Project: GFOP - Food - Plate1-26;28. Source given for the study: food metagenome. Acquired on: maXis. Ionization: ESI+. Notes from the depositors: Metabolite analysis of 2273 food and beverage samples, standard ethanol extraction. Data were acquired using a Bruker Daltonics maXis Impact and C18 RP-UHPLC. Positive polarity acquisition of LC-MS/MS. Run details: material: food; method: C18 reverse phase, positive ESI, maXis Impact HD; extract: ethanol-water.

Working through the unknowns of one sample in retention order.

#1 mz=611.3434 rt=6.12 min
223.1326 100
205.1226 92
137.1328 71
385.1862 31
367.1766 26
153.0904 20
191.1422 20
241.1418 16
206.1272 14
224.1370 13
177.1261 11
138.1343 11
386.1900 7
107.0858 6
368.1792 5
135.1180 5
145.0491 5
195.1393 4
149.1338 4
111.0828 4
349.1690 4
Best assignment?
By mass alone: 137.1328 C10H17+, 107.0858 C8H11+.

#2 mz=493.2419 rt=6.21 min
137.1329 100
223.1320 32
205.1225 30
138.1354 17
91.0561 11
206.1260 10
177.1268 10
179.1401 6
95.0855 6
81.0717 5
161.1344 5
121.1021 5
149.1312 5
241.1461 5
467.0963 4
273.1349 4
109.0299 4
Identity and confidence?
By mass alone: 137.1329 C10H17+, 95.0855 C7H11+.

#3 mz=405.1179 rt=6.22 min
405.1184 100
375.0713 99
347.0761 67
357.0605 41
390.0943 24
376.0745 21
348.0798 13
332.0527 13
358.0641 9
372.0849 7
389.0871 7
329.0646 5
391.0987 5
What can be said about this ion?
Tentatively 5,7-Dihydroxy-3,6,8,3',4'-pentamethoxyflavone, COc1ccc(-c2oc3c(OC)c(O)c(OC)c(O)c3c(=O)c2OC)cc1OC or a related isomer (C20H20O9, [M+H]+). Class: Flavonoids.
Ranked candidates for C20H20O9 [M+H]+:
- 0.16 COc1ccc(-c2oc3c(OC)c(OC)c(O)c(O)c3c(=O)c2OC)cc1OC
- 0.11 5,7-Dihydroxy-3,6,8,3',4'-pentamethoxyflavone, COc1ccc(-c2oc3c(OC)c(O)c(OC)c(O)c3c(=O)c2OC)cc1OC
- 0.04 3,5-dihydroxy-6,7,8,3',4'-pentamethoxyflavone, COc1ccc(-c2oc3c(OC)c(OC)c(OC)c(O)c3c(=O)c2O)cc1OC
- 0.69 not listed
Fragment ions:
- m/z 329.0646 C17H13O7+ (C3H8O2 lost)
- m/z 332.0527 C16H12O8+•
- m/z 347.0761 C17H15O8+ (C3H6O lost)
- m/z 357.0605 C18H13O8+ (C2H8O lost)
- m/z 375.0713 C18H15O9+ (C2H6 lost)
- m/z 389.0871 C19H17O9+ (CH4 lost)
- m/z 390.0943 C19H18O9+•
- m/z 405.1184 C20H21O9+ (precursor)
